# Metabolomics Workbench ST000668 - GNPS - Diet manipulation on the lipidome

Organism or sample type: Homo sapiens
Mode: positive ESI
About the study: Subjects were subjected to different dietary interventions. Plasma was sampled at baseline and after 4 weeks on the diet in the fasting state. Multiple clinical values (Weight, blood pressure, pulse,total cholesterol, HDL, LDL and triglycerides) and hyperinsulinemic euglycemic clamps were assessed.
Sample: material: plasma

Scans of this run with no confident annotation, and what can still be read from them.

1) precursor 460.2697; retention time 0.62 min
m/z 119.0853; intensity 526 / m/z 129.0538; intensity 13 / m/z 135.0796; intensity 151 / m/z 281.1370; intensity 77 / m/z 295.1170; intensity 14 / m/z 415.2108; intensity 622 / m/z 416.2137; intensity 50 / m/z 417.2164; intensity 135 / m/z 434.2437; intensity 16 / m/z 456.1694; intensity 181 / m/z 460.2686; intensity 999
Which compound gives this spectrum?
Best ion formula, uncertain: C26H38NO6+. Estimated probability 0.59.
Peak assignments: 460.2686 C26H38NO6+ precursor | 415.2108 C24H31O6+ loss of C2H7N | 281.1370 C15H21O5+ | 135.0796 C9H11O+ | 119.0853 C9H11+

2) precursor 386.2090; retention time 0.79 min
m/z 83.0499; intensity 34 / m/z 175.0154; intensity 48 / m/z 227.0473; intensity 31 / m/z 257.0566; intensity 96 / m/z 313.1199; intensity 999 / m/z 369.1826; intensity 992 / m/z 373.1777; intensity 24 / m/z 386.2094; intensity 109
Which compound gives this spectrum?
Best ion formula, uncertain: C19H33NO5P+. Estimated probability 0.57.
Peak assignments: 386.2094 C19H33NO5P+ precursor | 369.1826 C19H30O5P+ loss of NH3 | 313.1199 C15H22O5P+ loss of C4H11N | 257.0566 C11H14O5P+ | 175.0154 C6H8O4P+

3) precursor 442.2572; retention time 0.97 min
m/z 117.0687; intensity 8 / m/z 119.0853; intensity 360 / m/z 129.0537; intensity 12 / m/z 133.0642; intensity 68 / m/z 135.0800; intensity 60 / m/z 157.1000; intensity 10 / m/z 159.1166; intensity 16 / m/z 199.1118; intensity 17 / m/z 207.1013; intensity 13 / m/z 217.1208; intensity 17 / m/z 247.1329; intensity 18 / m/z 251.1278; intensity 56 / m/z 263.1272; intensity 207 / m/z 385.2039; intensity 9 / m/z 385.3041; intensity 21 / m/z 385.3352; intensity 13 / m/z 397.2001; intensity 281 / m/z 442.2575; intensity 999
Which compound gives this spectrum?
Best ion formula, uncertain: C26H36NO5+. Estimated probability 0.56.
Peak assignments: 442.2575 C26H36NO5+ precursor | 397.2001 C24H29O5+ loss of C2H7N | 263.1272 C15H19O4+ | 251.1278 C14H19O4+ | 247.1329 C15H19O3+ | 217.1208 C14H17O2+ | 199.1118 C14H15O+ | 159.1166 C12H15+ | 135.0800 C9H11O+ | 133.0642 C9H9O+ | 119.0853 C9H11+

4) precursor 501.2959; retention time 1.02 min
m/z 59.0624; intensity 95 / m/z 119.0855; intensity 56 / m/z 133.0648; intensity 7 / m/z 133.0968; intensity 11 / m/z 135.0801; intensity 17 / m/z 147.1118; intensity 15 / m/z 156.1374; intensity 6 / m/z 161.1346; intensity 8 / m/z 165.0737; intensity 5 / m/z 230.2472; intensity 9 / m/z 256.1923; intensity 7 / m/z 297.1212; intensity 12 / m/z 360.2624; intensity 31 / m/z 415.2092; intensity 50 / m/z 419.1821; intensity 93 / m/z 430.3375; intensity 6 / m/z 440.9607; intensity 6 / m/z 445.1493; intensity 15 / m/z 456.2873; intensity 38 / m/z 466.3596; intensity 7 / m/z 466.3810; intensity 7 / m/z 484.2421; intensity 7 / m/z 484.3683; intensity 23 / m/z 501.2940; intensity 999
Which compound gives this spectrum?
Low-mass fragments fit 147.1118 C6H15N2O2+, 133.0968 C5H13N2O2+, 119.0855 C9H11+.

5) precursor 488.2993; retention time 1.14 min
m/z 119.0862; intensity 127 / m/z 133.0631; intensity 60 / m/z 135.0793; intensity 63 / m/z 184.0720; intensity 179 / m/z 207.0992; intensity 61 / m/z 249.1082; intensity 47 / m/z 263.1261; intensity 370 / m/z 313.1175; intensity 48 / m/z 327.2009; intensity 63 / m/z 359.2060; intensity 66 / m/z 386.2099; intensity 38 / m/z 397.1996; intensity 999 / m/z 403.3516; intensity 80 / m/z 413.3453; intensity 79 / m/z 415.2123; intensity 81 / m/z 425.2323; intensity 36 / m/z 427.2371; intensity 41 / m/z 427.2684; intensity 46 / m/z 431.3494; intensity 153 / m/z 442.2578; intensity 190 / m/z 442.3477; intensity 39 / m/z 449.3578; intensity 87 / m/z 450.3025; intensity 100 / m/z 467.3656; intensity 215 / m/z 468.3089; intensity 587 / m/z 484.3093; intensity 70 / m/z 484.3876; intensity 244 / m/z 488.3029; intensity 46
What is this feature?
Neutral losses: C2H6O to 442.2578. Low-mass fragments fit 119.0862 C9H11+.

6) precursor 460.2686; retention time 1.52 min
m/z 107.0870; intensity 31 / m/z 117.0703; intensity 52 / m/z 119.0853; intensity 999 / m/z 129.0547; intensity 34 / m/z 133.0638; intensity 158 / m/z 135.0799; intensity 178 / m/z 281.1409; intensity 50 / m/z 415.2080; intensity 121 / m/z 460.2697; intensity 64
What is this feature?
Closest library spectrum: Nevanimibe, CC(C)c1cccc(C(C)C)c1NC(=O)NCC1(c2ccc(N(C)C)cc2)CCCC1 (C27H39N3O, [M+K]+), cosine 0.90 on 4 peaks; too weak to name it. Low-mass fragments fit 119.0853 C9H11+, 117.0703 C9H9+.

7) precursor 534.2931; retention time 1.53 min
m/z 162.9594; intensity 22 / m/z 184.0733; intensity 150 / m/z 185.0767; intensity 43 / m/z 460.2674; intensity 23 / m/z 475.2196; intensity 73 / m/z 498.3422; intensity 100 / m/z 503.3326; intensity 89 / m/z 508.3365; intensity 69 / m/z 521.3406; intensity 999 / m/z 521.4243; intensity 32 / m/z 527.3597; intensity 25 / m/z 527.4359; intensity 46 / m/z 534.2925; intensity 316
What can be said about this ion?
Best ion formula, uncertain: C24H50KNO7P+. A better scan would help confirm this. Some main peaks are unassigned, so the spectrum may be mixed.

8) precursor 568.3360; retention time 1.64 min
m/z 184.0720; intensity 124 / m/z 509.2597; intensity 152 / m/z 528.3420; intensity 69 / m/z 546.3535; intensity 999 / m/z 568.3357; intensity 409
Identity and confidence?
The ion is C28H52NNaO7P+. This ion alone may not settle the call. Some main peaks are unassigned, so the spectrum may be mixed.

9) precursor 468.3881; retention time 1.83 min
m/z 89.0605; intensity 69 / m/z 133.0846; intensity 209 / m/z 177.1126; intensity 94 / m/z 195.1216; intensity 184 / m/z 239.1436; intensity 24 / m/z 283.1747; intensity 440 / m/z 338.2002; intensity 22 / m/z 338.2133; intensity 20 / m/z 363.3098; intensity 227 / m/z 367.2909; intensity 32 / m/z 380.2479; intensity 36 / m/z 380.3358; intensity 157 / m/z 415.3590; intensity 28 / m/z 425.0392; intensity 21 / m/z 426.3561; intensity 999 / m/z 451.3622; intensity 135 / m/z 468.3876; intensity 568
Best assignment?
C24H54NO7+; most likely C24H50O7 as [M+NH4]+. No structure assigned.

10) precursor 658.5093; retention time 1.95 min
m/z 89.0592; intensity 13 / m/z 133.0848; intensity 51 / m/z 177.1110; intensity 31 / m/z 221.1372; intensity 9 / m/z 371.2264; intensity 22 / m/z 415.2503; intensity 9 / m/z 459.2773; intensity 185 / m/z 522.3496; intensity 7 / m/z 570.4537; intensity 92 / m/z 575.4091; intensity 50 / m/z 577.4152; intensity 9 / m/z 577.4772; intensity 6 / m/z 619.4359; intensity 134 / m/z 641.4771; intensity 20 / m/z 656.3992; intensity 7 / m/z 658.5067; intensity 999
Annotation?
C33H72NO11+; most likely C33H68O11 as [M+NH4]+. No structure assigned.

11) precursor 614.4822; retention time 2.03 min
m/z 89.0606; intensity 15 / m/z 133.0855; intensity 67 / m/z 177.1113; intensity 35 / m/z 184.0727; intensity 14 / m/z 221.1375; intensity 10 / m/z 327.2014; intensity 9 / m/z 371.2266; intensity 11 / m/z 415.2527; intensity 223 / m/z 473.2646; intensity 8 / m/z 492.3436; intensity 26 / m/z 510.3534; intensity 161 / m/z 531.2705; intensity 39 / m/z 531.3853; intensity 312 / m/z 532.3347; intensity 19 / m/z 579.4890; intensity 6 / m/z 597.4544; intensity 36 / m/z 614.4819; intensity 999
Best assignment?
C31H68NO10+; most likely C31H64O10 as [M+NH4]+. No structure assigned.

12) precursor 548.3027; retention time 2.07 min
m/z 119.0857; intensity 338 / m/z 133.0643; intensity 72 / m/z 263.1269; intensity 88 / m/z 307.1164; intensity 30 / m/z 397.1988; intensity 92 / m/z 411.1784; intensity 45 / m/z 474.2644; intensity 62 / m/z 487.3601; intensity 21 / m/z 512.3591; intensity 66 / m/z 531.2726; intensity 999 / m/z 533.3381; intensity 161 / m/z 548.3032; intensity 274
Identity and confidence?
C33H42NO6+; most likely C33H38O6 as [M+NH4]+. No structure assigned. Estimated probability 0.88.
Peak assignments: 548.3032 C33H42NO6+ precursor | 531.2726 C33H39O6+ loss of NH3 | 474.2644 C30H36NO4+ loss of C3H6O2 | 411.1784 C24H27O6+ | 397.1988 C24H29O5+ | 263.1269 C15H19O4+ | 133.0643 C9H9O+ | 119.0857 C9H11+

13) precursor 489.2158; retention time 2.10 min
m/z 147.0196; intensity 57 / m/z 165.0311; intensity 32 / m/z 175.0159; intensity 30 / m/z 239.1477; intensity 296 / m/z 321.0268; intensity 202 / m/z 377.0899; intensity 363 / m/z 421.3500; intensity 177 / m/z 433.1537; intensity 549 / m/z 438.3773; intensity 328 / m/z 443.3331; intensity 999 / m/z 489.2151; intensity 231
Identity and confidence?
Best ion formula, uncertain: C23H39O7P2+. This ion alone may not settle the call.

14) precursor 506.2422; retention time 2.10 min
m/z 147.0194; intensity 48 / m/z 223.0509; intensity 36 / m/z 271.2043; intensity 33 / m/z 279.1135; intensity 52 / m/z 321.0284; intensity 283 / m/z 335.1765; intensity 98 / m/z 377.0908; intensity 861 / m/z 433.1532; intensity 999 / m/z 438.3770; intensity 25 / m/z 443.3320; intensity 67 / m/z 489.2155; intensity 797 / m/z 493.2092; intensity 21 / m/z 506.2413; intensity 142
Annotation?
C23H42NO7P2+; most likely C23H38O7P2 as [M+NH4]+. No structure assigned. Estimated probability 0.81.
Candidates for C23H38O7P2 [M+NH4]+, with the chance of each: 0.18 CC(C)(C)c1cc(C(C)(C)C)c(OP2OCC3(CO2)COP(=O)(O)OC3)c(C(C)(C)C)c1 (in silico) | 0.82 none of these
Peak assignments: 506.2413 C23H42NO7P2+ precursor | 489.2155 C23H39O7P2+ loss of NH3 | 433.1532 C19H31O7P2+ loss of C4H11N | 377.0908 C15H23O7P2+ | 321.0284 C11H15O7P2+ | 147.0194 C5H8O3P+

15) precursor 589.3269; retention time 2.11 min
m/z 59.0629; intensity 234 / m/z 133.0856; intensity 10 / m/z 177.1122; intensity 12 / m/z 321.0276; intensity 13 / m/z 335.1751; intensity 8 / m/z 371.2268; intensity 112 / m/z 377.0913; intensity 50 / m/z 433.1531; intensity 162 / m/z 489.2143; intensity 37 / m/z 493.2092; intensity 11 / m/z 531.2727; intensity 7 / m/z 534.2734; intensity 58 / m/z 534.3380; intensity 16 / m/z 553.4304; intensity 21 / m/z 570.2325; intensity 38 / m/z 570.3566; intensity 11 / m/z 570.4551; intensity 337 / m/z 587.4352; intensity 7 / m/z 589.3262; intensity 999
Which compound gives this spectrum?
Best ion formula, uncertain: C35H45N2O6+. This ion alone may not settle the call.

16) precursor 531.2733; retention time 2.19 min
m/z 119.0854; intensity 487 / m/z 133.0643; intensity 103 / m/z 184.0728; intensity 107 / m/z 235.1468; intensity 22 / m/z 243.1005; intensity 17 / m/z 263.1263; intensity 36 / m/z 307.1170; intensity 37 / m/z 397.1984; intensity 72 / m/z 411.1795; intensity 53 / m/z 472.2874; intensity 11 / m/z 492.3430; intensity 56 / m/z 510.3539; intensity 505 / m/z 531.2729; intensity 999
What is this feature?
Best ion formula, uncertain: C33H39O6+. This ion alone may not settle the call. Estimated probability 0.86.
Peak assignments: 531.2729 C33H39O6+ precursor | 411.1795 C24H27O6+ | 397.1984 C24H29O5+ | 307.1170 C16H19O6+ | 263.1263 C15H19O4+ | 235.1468 C18H19+ | 184.0728 C9H12O4+• | 133.0643 C9H9O+ | 119.0854 C9H11+

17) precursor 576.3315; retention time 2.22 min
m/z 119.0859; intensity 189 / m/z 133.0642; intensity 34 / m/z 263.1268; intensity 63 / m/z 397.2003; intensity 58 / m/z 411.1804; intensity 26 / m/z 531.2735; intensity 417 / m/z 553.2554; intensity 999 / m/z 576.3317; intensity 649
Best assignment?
Neutral losses: C2H7N to 531.2735. Low-mass fragments fit 119.0859 C9H11+.

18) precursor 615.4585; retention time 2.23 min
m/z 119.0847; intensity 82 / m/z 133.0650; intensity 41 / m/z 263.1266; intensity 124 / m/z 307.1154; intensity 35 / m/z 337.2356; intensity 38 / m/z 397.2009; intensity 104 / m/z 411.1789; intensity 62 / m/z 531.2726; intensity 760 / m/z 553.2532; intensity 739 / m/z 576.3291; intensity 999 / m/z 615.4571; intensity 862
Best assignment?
Best ion formula, uncertain: C36H64NaO6+. This ion alone may not settle the call. Some main peaks are unassigned, so the spectrum may be mixed.

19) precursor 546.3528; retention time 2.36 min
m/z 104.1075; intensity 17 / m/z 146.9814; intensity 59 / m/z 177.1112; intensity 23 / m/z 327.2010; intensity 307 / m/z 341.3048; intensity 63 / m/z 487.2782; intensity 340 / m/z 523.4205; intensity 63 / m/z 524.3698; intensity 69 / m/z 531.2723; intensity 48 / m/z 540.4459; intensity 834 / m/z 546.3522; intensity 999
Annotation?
C26H54NNaO7P+; most likely C26H54NO7P as [M+Na]+. No structure assigned.
